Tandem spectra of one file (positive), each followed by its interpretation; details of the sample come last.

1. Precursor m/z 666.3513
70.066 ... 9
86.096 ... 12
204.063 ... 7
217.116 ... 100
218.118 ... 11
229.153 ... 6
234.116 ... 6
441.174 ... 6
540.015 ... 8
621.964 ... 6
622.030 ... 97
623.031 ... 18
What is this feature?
Small ions: 86.096 C5H12N+, 70.066 C4H8N+. No formula scored well. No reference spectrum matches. Observed at 214 s.

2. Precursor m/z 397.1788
115.959 ... 3
148.074 ... 6 = C9H10NO+
162.092 ... 3
164.073 ... 3
165.109 ... 2
176.106 ... 12 = C11H14NO+
177.110 ... 5
178.123 ... 2
188.107 ... 2
190.121 ... 5 = C12H16NO+
192.104 ... 3
192.138 ... 6
194.142 ... 2
204.101 ... 2
216.137 ... 15
234.147 ... 100 = C14H20NO2+
235.152 ... 21
What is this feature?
Ion formula probably C19H29N2O5S+. Confidence 0.56. Observed at 219 s.

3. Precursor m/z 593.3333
343.164 ... 85
344.171 ... 100 = C22H22N3O+
345.175 ... 19
346.176 ... 3
466.233 ... 3
467.240 ... 3
468.249 ... 19
469.254 ... 15 = C28H37O6+
470.260 ... 4
591.317 ... 6
593.333 ... 32 = precursor
What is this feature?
Ion C33H45N4O6+, likely [M+H]+ of C33H44N4O6; structure open. Class: Tetrapyrroles and derivatives. Confidence 0.88. Observed at 247 s.
Ranked candidates for C33H44N4O6 [M+H]+: CCC1=C(C)C(=O)NC1CC1=NC(=Cc2[nH]c(CC3NC(=O)C(CC)C3C)c(C)c2CCC(=O)O)C(CCC(=O)O)=C1C (in silico), p=12%; CCC=C(C)C(Cc1[nH]c(C=C2N=C(CC3NC(=O)C(C)=C3CC)C(C)=C2CCC(=O)O)c(CCC(=O)O)c1C)NC=O, p=4%; other, p=84%

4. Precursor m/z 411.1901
145.026 ... 34 = C9H5O2+
146.030 ... 6
147.042 ... 43 = C9H7O2+
149.059 ... 6 = C9H9O2+
177.052 ... 100 = C10H9O3+
178.057 ... 15
218.120 ... 6
235.140 ... 8 = C13H19N2O2+
248.128 ... 4 = C14H18NO3+
265.153 ... 8
What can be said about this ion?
Tentatively COc1cc(C=CC(=O)NCCCCNC(=O)C=Cc2ccc(O)cc2)ccc1O (C23H26N2O5, [M+H]+). Class: Cinnamic acids and derivatives. Confidence 0.67. Observed at 239 s.
Ranked candidates for C23H26N2O5 [M+H]+: COc1cc(C=CC(=O)NCCCCNC(=O)C=Cc2ccc(O)cc2)ccc1O, p=67%; Coumaroyl feruloylputrescine, COc1cc(C=CC(=O)N(CCCCN)C(=O)C=Cc2ccc(O)cc2)ccc1O, p=7%; other, p=26%

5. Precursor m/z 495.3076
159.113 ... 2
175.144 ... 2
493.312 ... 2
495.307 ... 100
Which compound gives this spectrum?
Ion C29H44NaO5+, likely [M+Na]+ of C29H44O5; structure open. This ion alone may not settle the call. Confidence 0.81. Observed at 309 s.

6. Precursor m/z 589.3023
299.136 ... 36 = C17H19N2O3+
300.142 ... 5
333.184 ... 6 = C23H25O2+
346.194 ... 5 = C15H28N3O6+
347.195 ... 5
348.208 ... 15
392.193 ... 11
393.195 ... 4
406.209 ... 9
407.216 ... 4
421.239 ... 14
447.215 ... 6
464.217 ... 50
465.223 ... 48 = C28H33O6+
466.233 ... 100
467.235 ... 23
468.239 ... 3
589.299 ... 11 = precursor
Which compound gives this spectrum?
Ion C33H41N4O6+, likely [M+H]+ of C33H40N4O6; structure open. Class: Tetrapyrroles and derivatives. Confidence 0.86. Observed at 279 s.
Ranked candidates for C33H40N4O6 [M+H]+: CC=C1C(=CC2=NC(=Cc3[nH]c(CC4NC(=O)C(CC)=C4C)c(C)c3CCC(=O)O)C(CCC(=O)O)=C2C)NC(=O)C1C (in silico), p=13%; other, p=87%

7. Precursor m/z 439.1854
72.082 ... 7
84.080 ... 7 = C5H10N+
86.095 ... 9 = C5H12N+
147.042 ... 11 = C9H7O2+
169.095 ... 7 = C8H13N2O2+
201.053 ... 100 = C12H9O3+
202.058 ... 8
256.059 ... 65 = C14H10NO4+
257.062 ... 21
291.057 ... 6 = C13H11N2O6+
292.062 ... 7
298.110 ... 18
299.108 ... 9
323.089 ... 54 = C19H15O5+
324.097 ... 12 = C22H14NO2+
422.162 ... 27
423.158 ... 6
439.185 ... 19 = precursor
Annotation?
Ion C24H27N2O6+, likely [M+H]+ of C24H26N2O6; structure open. Confidence 0.86. Observed at 196 s.

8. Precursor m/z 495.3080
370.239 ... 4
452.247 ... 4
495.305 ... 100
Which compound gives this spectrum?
Ion C29H44NaO5+, likely [M+Na]+ of C29H44O5; structure open. This ion alone may not settle the call. Confidence 0.87. Observed at 311 s.

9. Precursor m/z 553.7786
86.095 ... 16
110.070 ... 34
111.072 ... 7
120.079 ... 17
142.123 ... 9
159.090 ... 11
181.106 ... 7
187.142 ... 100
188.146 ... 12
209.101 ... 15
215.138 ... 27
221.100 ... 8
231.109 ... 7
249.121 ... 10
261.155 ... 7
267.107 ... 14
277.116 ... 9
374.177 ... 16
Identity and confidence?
Small ions: 86.095 C5H12N+. Possible markers: 86.095 (leucine or isoleucine immonium). No formula scored well. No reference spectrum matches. Observed at 240 s.

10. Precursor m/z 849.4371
120.081 ... 9 = C8H10N+
141.099 ... 13
169.095 ... 31 = C8H13N2O2+
201.121 ... 32
219.133 ... 11
282.178 ... 37 = C14H24N3O3+
316.148 ... 55
351.196 ... 8
387.222 ... 100
388.225 ... 28
435.221 ... 20
436.216 ... 8
463.220 ... 12
534.292 ... 19
613.297 ... 8
744.388 ... 29
745.397 ... 13
849.438 ... 30
Annotation?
Ion C39H61N8O13+, likely [M+H]+ of C39H60N8O13; structure open. Class: Polypeptides. Confidence 0.86. Observed at 229 s.

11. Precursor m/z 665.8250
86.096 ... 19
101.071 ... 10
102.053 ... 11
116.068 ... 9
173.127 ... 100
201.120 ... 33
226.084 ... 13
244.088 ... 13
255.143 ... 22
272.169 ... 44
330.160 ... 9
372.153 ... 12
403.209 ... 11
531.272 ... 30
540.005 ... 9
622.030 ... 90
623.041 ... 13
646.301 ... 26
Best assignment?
Small ions: 116.068 C5H10NO2+, 102.053 C4H8NO2+, 101.071 C4H9N2O+, 86.096 C5H12N+. Possible markers: 86.096 (leucine or isoleucine immonium). No formula scored well. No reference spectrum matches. Observed at 193 s.

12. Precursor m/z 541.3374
112.111 ... 16 = C7H14N+
129.137 ... 16 = C7H17N2+
151.075 ... 7 = C9H11O2+
155.116 ... 6 = C8H15N2O+
191.069 ... 73 = C11H11O3+
192.072 ... 10
247.139 ... 7
248.127 ... 16 = C14H18NO3+
277.191 ... 5
303.167 ... 6
319.201 ... 7
351.276 ... 5
360.226 ... 6
362.242 ... 9
377.254 ... 34
378.255 ... 8
524.308 ... 7 = C30H42N3O5+ loss of NH3
541.337 ... 100 = precursor
Annotation?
Ion C30H45N4O5+, likely [M+H]+ of C30H44N4O5; structure open. Confidence 0.88. Observed at 172 s.

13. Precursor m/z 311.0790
92.048 ... 20 = C6H6N+ from *c1ccc(N)cc1
93.054 ... 2
108.043 ... 35 = C6H6NO+
109.046 ... 3
127.049 ... 4
141.052 ... 3
154.059 ... 10 = C6H8N3O2+ from *Nc1cc(OC)nc(OC)n1
155.066 ... 7
156.009 ... 37 = C6H6NO2S+ from *S(=O)(=O)c1ccc(N)cc1
156.075 ... 100 = C6H10N3O2+ from *Nc1cc(OC)nc(OC)n1
157.012 ... 2
157.077 ... 7
173.056 ... 7
218.021 ... 7 = C6H8N3O4S+ from *S(=O)(=O)Nc1cc(OC)nc(OC)n1
230.076 ... 3
245.101 ... 11 = C12H13N4O2+ loss of H2O2S
311.078 ... 16 = precursor
Identity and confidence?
Likely Sulfadimethoxine, COc1cc(NS(=O)(=O)c2ccc(N)cc2)nc(OC)n1 (C12H14N4O4S, [M+H]+). Class: Benzene and substituted derivatives. Confidence 0.79. Observed at 234 s.
Ranked candidates for C12H14N4O4S [M+H]+: Sulfadimethoxine, COc1cc(NS(=O)(=O)c2ccc(N)cc2)nc(OC)n1, p=79%; sulphamoprine, COc1cc(OC)nc(NS(=O)(=O)c2ccc(N)cc2)n1, p=9%; Sulfadoxine, COc1ncnc(NS(=O)(=O)c2ccc(N)cc2)c1OC, p=5%; other, p=7%

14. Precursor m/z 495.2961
100.074 ... 6 = C5H10NO+
112.111 ... 10 = C7H14N+
129.138 ... 4 = C7H17N2+
155.116 ... 14 = C8H15N2O+
213.089 ... 3 = C14H13O2+
225.089 ... 12 = C15H13O2+
253.084 ... 5 = C16H13O3+
271.095 ... 6
350.172 ... 9 = C22H24NO3+
421.211 ... 12 = C25H29N2O4+ loss of C3H10N2
422.213 ... 4
452.255 ... 10 = C26H34N3O4+ loss of C2H5N
453.257 ... 3
466.269 ... 32 = C27H36N3O4+ loss of CH3N
467.273 ... 10
478.269 ... 13 = C28H36N3O4+ loss of NH3
479.270 ... 5
495.296 ... 100 = precursor
Annotation?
Ion C28H39N4O4+, likely [M+H]+ of C28H38N4O4; structure open. Class: Macrolactams. Confidence 0.76. Observed at 170 s.
Ranked candidates for C28H38N4O4 [M+H]+: O=C1CC2NCCCNCCCCN(CCCN1)C(=O)CCc1ccc(O)c(c1)Oc1ccc2cc1 (in silico), p=17%; other, p=83%

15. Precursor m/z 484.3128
70.067 ... 18
86.096 ... 10 = C5H12N+
129.100 ... 10
143.078 ... 8
157.135 ... 6
175.116 ... 5 = C6H15N4O2+
183.146 ... 8
211.143 ... 6 = C11H19N2O2+
229.119 ... 4 = C15H17O2+
229.154 ... 100 = C11H21N2O3+
230.153 ... 12 = C15H20NO+
256.163 ... 8 = C12H22N3O3+
Identity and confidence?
Ion formula probably C23H42N5O6+. Class: Polypeptides. Confidence 0.86. Observed at 208 s.

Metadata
Sample origin: Mus musculus
Acquired on: maXis
Extract: 50% methanol
Material: fecal pellet
Time: post-injection day 9
Genotype: ChAT-Cre
Treatment: control (no stimulation)
Method: C18 UHPLC maXis positive
Latitude and longitude as deposited: 34.15 N, 118.14 W
Project: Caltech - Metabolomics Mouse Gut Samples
